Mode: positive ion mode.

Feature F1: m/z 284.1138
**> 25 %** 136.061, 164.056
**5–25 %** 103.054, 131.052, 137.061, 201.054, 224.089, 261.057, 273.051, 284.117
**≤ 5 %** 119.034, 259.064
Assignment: Small ions: 103.054 C8H7+. Observed at 0.7 min.

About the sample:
Source given for the study: food fermentation metagenome
Instrument: maXis
Extract: ethanol
Method: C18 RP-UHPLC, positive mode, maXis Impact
Material: plant
Food item: market spice
Project: GFOP - Food - Plate6 chocolate tea egg
